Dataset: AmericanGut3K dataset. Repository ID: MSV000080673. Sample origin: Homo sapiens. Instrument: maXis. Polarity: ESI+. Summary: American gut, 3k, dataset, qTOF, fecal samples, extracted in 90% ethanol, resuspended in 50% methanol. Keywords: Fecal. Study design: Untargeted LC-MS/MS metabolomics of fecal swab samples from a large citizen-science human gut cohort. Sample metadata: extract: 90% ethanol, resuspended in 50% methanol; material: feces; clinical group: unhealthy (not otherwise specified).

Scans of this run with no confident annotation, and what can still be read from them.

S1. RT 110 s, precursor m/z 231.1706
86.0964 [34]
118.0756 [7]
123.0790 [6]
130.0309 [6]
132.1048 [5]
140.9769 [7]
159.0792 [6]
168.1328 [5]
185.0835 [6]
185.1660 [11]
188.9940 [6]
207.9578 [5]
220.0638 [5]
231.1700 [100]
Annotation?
Likely formula C11H22N2O3 ([M+H]+, ion C11H23N2O3+).

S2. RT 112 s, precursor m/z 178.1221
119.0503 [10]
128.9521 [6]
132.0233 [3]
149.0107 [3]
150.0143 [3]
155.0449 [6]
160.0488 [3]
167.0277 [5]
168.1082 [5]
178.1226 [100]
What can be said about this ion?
The ion is C11H16NO+. A better scan would help confirm this.

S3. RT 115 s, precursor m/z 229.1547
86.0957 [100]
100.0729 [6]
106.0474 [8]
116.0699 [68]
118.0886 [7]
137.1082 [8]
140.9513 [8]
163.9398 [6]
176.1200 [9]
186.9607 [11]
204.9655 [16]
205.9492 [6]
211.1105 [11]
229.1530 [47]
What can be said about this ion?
Likely formula C11H20N2O3 ([M+H]+, ion C11H21N2O3+). Likely class: Carboxylic acids and derivatives. A better scan would help confirm this.
Assigned peaks: m/z 86.0957 C5H12N+; m/z 116.0699 C5H10NO2+; m/z 229.1530 C11H21N2O3+ (precursor)

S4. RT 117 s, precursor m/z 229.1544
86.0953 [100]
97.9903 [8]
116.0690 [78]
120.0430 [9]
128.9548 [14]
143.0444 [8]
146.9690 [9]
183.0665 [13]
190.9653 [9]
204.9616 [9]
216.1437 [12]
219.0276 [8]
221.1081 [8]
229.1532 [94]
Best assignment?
Likely formula C11H20N2O3 ([M+H]+, ion C11H21N2O3+).

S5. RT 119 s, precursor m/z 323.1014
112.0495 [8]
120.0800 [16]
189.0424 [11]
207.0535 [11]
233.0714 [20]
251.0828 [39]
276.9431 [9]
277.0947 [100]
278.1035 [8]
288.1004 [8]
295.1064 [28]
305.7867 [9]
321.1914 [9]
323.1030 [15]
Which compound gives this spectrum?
Tentative composition C18H15N2O4+. A better scan would help confirm this.
Assigned peaks: m/z 120.0800 C8H10N+; m/z 189.0424 C10H7NO3+•; m/z 207.0535 C13H7N2O+; m/z 277.0947 C17H13N2O2+ (CH2O2 lost); m/z 295.1064 C17H15N2O3+ (CO lost); m/z 323.1030 C18H15N2O4+ (precursor)

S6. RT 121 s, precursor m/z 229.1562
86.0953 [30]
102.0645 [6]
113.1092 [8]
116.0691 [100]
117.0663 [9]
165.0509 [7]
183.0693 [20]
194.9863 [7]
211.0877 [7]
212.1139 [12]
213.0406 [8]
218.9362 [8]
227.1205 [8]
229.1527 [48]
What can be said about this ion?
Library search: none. No formula scored well.

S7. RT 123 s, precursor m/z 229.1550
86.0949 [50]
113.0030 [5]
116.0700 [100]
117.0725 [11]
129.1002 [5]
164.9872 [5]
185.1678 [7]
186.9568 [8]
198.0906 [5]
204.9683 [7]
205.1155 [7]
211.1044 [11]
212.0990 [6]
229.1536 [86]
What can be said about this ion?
Likely formula C11H20N2O3 ([M+H]+, ion C11H21N2O3+). Likely class: Carboxylic acids and derivatives. A better scan would help confirm this.
Assigned peaks: m/z 116.0700 C5H10NO2+; m/z 229.1536 C11H21N2O3+ (precursor)
Chance of each structure for C11H20N2O3 [M+H]+: H-Ile-Pro-OH, CCC(C)C(N)C(=O)N1CCCC1C(=O)O, p=0.09; Leucylproline, CC(C)CC(N)C(=O)N1CCCC1C(=O)O, p=0.07; not listed, p=0.84

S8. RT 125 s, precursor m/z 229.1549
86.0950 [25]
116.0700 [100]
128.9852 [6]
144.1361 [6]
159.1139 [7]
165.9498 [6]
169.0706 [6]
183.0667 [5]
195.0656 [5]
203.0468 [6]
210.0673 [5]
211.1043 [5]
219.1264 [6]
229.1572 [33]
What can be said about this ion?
Likely formula C11H20N2O3 ([M+H]+, ion C11H21N2O3+). Likely class: Carboxylic acids and derivatives. A better scan would help confirm this.
Assigned peaks: m/z 116.0700 C5H10NO2+
Chance of each structure for C11H20N2O3 [M+H]+: H-Ile-Pro-OH, CCC(C)C(N)C(=O)N1CCCC1C(=O)O, p=0.17; Leucylproline, CC(C)CC(N)C(=O)N1CCCC1C(=O)O, p=0.13; not listed, p=0.70

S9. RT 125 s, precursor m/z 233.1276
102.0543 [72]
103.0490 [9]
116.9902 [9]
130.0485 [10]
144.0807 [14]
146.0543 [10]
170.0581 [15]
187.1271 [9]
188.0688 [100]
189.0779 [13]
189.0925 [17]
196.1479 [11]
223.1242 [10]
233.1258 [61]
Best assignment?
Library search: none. No formula scored well. Neutral losses: C2H7N to 188.0688. By mass alone: 144.0807 C10H10N+, 103.0490 C3H7N2O2+, 102.0543 C4H8NO2+.

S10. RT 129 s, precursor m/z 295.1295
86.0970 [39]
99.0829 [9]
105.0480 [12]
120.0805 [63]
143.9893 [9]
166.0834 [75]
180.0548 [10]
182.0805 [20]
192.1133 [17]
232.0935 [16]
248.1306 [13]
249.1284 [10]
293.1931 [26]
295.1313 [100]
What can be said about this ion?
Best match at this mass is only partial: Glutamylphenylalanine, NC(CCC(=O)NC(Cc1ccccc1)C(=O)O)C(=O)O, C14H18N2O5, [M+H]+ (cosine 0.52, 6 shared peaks). No formula scored well. By mass alone: 120.0805 C8H10N+, 86.0970 C5H12N+. Commonly read as 120.0805 (phenylalanine immonium), 86.0970 (leucine or isoleucine immonium), though other structures fit.

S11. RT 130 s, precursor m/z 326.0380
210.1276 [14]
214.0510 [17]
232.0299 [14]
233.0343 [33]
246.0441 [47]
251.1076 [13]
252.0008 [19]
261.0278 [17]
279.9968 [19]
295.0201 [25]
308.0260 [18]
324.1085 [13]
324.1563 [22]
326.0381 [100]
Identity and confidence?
Likely formula C11H11N5O3S2 ([M+H]+, ion C11H12N5O3S2+).

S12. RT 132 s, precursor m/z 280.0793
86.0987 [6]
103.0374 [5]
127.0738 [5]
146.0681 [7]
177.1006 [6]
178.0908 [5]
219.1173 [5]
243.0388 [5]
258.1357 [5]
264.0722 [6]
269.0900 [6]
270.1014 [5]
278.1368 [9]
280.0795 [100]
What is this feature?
Tentative composition C11H15NNaO6+. This ion alone may not settle the call.

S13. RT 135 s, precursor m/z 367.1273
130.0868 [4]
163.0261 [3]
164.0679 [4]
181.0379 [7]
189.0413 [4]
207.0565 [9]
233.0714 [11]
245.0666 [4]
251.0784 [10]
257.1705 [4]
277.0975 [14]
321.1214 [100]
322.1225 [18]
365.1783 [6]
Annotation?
Likely formula C20H18N2O5 ([M+H]+, ion C20H19N2O5+). A better scan would help confirm this.
Assigned peaks: m/z 233.0714 C15H9N2O+; m/z 277.0975 C17H13N2O2+ (C3H6O3 lost); m/z 321.1214 C19H17N2O3+ (CH2O2 lost)

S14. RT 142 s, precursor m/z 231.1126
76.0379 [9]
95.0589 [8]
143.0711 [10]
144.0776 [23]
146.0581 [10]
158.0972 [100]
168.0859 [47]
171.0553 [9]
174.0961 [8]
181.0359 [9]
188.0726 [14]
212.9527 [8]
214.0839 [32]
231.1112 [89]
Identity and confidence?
Tentatively Tetrahydroharman-3-carboxylic acid, CC1NC(C(=O)O)Cc2c1[nH]c1ccccc21 (C13H14N2O2, [M+H]+).

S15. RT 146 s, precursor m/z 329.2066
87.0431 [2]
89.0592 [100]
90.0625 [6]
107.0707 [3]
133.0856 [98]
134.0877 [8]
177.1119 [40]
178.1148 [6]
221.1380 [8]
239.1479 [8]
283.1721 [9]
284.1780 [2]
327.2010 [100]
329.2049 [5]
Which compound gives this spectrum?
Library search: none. No formula scored well. By mass alone: 133.0856 C6H13O3+, 89.0592 C4H9O2+. Commonly read as 133.0856 (polyethylene glycol unit), 89.0592 (polyethylene glycol unit), though other structures fit.

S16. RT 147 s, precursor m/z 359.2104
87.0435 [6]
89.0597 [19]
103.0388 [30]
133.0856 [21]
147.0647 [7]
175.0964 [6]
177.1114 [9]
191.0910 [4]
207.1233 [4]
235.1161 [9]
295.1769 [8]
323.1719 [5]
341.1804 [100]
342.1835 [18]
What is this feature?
Reads as magnesium adduct ion (MgC17H35O4S+).

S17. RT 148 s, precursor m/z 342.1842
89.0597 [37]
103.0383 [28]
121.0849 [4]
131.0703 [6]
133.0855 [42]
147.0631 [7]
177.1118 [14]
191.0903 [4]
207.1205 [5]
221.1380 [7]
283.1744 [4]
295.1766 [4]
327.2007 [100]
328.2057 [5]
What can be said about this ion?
Reads as magnesium adduct ion (MgC18H28N3S+).

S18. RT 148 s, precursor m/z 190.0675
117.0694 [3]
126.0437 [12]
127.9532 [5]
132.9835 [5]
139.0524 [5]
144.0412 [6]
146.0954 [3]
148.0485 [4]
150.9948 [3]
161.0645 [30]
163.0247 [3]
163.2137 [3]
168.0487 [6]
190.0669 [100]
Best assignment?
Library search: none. No formula scored well. By mass alone: 117.0694 C9H9+.

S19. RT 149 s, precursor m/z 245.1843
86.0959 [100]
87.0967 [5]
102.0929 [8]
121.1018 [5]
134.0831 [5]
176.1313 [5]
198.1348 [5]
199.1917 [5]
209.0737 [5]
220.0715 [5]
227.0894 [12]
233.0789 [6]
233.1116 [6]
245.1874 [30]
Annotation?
Likely formula C12H24N2O3 ([M+H]+, ion C12H25N2O3+). Likely class: Carboxylic acids and derivatives. A better scan would help confirm this.
Assigned peaks: m/z 86.0959 C5H12N+; m/z 121.1018 C9H13+; m/z 245.1874 C12H25N2O3+ (precursor)
Chance of each structure for C12H24N2O3 [M+H]+: Leucylleucine, CC(C)CC(N)C(=O)NC(CC(C)C)C(=O)O, p=0.18; H-Leu-Ile-OH, CCC(C)C(NC(=O)C(N)CC(C)C)C(=O)O, p=0.05; not listed, p=0.77

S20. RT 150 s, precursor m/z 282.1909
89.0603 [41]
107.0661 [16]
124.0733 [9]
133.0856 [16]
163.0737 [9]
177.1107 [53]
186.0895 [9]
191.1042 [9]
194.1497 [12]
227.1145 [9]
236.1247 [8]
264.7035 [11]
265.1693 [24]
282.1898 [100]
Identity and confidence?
Tentative composition C12H28NO6+.

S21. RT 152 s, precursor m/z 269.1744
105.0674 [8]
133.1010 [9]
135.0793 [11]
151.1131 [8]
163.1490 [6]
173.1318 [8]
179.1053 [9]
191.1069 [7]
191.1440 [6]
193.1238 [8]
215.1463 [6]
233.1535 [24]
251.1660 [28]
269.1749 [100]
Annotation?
The ion is C15H25O4+.

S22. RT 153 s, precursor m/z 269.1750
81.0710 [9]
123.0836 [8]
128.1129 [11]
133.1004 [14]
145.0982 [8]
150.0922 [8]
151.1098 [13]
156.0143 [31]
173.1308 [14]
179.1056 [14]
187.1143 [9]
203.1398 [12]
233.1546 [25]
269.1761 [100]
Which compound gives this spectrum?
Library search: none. No formula scored well. By mass alone: 133.1004 C10H13+.

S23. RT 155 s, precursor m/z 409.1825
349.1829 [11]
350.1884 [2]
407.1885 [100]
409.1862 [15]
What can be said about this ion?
Tentative composition C16H34KO9+. This ion alone may not settle the call. Some main peaks are unassigned, so the spectrum may be mixed.

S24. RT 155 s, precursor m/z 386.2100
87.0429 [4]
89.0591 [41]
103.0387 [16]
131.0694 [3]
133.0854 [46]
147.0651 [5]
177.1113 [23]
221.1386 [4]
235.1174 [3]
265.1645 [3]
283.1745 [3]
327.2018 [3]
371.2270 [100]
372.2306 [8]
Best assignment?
Reads as magnesium adduct ion (MgC13H34N2O9+).

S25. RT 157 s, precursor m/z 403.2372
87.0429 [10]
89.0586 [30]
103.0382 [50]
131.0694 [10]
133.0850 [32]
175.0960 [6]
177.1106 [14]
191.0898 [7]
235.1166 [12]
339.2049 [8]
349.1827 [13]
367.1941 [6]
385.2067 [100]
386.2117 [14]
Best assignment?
Reads as magnesium adduct ion (MgC14H36N4O6Na+).

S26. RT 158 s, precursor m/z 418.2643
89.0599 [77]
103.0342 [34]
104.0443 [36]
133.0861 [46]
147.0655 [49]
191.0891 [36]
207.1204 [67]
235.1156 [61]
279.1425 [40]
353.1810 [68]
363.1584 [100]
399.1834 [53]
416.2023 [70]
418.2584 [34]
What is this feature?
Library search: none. No formula scored well. By mass alone: 133.0861 C6H13O3+, 89.0599 C4H9O2+. Commonly read as 133.0861 (polyethylene glycol unit), 89.0599 (polyethylene glycol unit), though other structures fit.

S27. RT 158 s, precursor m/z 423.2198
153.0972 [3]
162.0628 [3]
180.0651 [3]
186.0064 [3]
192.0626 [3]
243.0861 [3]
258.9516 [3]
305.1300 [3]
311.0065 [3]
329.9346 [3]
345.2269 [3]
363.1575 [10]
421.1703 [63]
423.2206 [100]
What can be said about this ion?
Tentative composition C26H32ClN2O+. A better scan would help confirm this.

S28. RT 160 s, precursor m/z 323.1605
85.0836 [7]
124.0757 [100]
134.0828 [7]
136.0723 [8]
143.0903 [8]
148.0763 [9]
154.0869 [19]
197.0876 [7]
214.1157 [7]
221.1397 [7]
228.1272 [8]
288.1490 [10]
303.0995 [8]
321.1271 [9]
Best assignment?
Tentative composition C16H23N2O5+. A better scan would help confirm this.
Assigned peaks: m/z 124.0757 C7H10NO+

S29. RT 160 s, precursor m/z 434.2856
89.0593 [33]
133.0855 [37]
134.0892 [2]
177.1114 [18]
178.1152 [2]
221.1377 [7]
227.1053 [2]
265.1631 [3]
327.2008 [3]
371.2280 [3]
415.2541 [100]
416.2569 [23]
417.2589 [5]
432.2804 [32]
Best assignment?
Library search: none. No formula scored well. By mass alone: 133.0855 C6H13O3+, 89.0593 C4H9O2+. Commonly read as 133.0855 (polyethylene glycol unit), 89.0593 (polyethylene glycol unit), though other structures fit.
